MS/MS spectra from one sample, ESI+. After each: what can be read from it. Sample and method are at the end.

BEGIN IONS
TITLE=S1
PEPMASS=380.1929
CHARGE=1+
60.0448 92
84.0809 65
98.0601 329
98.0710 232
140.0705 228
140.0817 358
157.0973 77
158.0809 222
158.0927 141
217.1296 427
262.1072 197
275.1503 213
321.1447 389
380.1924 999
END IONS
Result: By mass alone: 158.0809 C7H12NO3+, 157.0973 C7H13N2O2+, 140.0817 C6H10N3O+, 140.0705 C7H10NO2+, 98.0710 C4H8N3+, 98.0601 C5H8NO+, 84.0809 C5H10N+, 60.0448 C2H6NO+. Possible markers: 84.0809 (lysine or pipecolate immonium). Formula candidates: C17H26N5O5+ (score 0.12, explains 100%). Retention time: 0.6 min.

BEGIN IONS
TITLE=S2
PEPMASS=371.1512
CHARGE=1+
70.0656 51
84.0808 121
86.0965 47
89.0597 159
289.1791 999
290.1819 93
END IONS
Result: By mass alone: 89.0597 C4H9O2+, 84.0808 C5H10N+, 70.0656 C4H8N+. Possible markers: 89.0597 (polyethylene glycol unit). Retention time: 3.2 min.

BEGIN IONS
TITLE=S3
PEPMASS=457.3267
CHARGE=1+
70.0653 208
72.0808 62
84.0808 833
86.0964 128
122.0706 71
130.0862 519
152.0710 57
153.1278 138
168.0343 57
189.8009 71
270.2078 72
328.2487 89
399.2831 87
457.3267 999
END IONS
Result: Formula candidates: C24H45N2O6+ (score 0.67, explains 70%). Assuming C24H45N2O6+: fragment formulas: 328.2487 C18H34NO4+, 153.1278 C10H17O+, 152.0710 C8H10NO2+, 130.0862 C6H12NO2+, 86.0964 C5H12N+, 84.0808 C5H10N+, 72.0808 C4H10N+, 70.0653 C4H8N+. Retention time: 2.8 min.

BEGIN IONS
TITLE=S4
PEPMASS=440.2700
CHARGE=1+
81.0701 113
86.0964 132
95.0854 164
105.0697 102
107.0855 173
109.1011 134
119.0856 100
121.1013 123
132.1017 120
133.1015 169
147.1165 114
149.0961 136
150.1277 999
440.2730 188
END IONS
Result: By mass alone: 150.1277 C10H16N+, 149.0961 C10H13O+, 147.1165 C11H15+, 133.1015 C10H13+, 132.1017 C6H14NO2+, 121.1013 C9H13+, 119.0856 C9H11+, 109.1011 C8H13+, 107.0855 C8H11+, 105.0697 C8H9+, 95.0854 C7H11+, 86.0964 C5H12N+, 81.0701 C6H9+. Retention time: 5.3 min.

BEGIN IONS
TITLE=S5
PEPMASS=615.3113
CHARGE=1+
81.0700 73 C6H9+
120.0807 71 C8H10N+
146.0576 68 C7H9NNaO+
150.1279 273 C10H16N+
202.0838 728 C10H13NNaO2+
277.7843 50
313.1512 999
325.1537 310 C19H21N2O3+
END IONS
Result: Likely Urobilinogen, CCC1=C(C)C(Cc2[nH]c(Cc3[nH]c(CC4NC(=O)C(C)=C4CC)c(C)c3CCC(=O)O)c(CCC(=O)O)c2C)NC1=O (C33H44N4O6, [M+Na]+). Retention time: 5.1 min.
Possible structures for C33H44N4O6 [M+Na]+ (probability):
Urobilinogen, CCC1=C(C)C(Cc2[nH]c(Cc3[nH]c(CC4NC(=O)C(C)=C4CC)c(C)c3CCC(=O)O)c(CCC(=O)O)c2C)NC1=O, p=72%
CCC1=C(C)C(Cc2[nH]c(Cc3[nH]c(CC4NC(=O)C(CC)=C4C)c(C)c3CCC(=O)O)c(CCC(=O)O)c2C)NC1=O, p=8%
none of these, p=20%

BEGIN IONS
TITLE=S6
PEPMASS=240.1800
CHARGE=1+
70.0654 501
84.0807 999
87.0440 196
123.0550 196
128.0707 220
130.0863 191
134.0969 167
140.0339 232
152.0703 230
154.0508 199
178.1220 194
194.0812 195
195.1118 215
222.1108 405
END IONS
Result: By mass alone: 123.0550 C6H7N2O+, 70.0654 C4H8N+. Possible markers: 70.0654 (proline immonium). Retention time: 0.6 min.

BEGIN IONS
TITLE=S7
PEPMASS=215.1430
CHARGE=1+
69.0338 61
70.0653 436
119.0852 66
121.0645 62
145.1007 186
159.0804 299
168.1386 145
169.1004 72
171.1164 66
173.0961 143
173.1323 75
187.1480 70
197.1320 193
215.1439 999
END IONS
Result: Losses from the precursor: H2O to 197.1320, C2H2O to 173.1323, C3H6 to 173.0961, C4H8 to 159.0804. By mass alone: 173.1323 C13H17+, 171.1164 C13H15+, 169.1004 C13H13+, 145.1007 C11H13+, 121.0645 C8H9O+, 119.0852 C9H11+, 69.0338 C4H5O+. Retention time: 2.4 min.

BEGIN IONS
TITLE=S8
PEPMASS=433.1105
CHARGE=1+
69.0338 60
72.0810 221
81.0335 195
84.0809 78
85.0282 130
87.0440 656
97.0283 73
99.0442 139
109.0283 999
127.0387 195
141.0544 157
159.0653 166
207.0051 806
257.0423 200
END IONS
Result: By mass alone: 159.0653 C7H11O4+, 141.0544 C7H9O3+, 127.0387 C6H7O3+, 109.0283 C6H5O2+, 99.0442 C5H7O2+, 97.0283 C5H5O2+, 87.0440 C4H7O2+, 85.0282 C4H5O2+, 84.0809 C5H10N+, 81.0335 C5H5O+, 72.0810 C4H10N+, 69.0338 C4H5O+. Formula candidates: C15H22N4O9P+ (score 0.10, explains 100%). Retention time: 2.5 min.

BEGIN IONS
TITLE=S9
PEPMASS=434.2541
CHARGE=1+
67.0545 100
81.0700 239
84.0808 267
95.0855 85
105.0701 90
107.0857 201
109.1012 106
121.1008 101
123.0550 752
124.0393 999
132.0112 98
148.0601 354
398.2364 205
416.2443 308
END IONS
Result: Losses from the precursor: H2O to 416.2443. By mass alone: 124.0393 C6H6NO2+, 123.0550 C6H7N2O+, 121.1008 C9H13+, 109.1012 C8H13+, 107.0857 C8H11+, 105.0701 C8H9+, 95.0855 C7H11+, 84.0808 C5H10N+, 81.0700 C6H9+, 67.0545 C5H7+. Possible markers: 84.0808 (lysine or pipecolate immonium). Formula candidates: C17H36N7O4S+ (score 0.15, explains 95%). Retention time: 3.9 min.

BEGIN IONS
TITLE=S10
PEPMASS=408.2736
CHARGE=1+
70.0658 39 C4H8N+
81.0700 58 C6H9+
84.0812 128 C5H10N+
107.0860 54 C8H11+
121.1016 59 C9H13+
133.1012 39 C10H13+
147.1169 57 C11H15+
157.1011 39 C12H13+
159.1169 46 C12H15+
162.0235 43
179.1073 46 C11H15O2+
185.1343 38
199.1484 52 C15H19+
408.2762 999 C23H38NO5+ precursor
END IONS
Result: Ion formula probably C23H38NO5+. Retention time: 3.9 min.

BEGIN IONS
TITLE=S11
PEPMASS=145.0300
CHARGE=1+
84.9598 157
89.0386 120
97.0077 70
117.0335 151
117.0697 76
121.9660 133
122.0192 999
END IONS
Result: By mass alone: 89.0386 C7H5+. Retention time: 3.8 min.

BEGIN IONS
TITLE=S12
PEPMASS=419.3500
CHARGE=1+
69.0701 693 C5H9+
81.0699 999 C6H9+
95.0853 900 C7H11+
99.0805 889 C6H11O+
107.0853 632 C8H11+
109.1011 961 C8H13+
121.1013 589 C9H13+
133.1006 663 C10H13+
147.1165 756 C11H15+
173.1321 583 C13H17+
255.2102 634
257.2254 579 C19H29+
273.2211 478 C19H29O+
401.3429 715 C27H45O2+
END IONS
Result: C27H47O3+; most likely C27H46O3 as [M+H]+. No structure assigned. Likely class: Steroids and steroid derivatives. Retention time: 6.7 min.
Possible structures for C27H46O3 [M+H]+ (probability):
20,22-dihydroxycholesterol, CC(C)CCC(O)C(C)(O)C1CCC2C3CC=C4CC(O)CCC4(C)C3CCC21C, p=8%
cholest-5-ene-3beta,7alpha,26-triol, CC(CO)CCCC(C)C1CCC2C3C(O)C=C4CC(O)CCC4(C)C3CCC12C, p=4%
none of these, p=88%

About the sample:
Species: Mus musculus
Acquired on: Q Exactive
Treatment: MV
Sleep: ad libitum
Latitude and longitude as deposited: 42.06 N, 87.67 W
Strain: C57BL/6N
Extract: methanol-water (1:1)
Time: post stress
Material: stool
Method: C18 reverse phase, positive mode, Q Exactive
Title: ONR Primary - Stool
Accession: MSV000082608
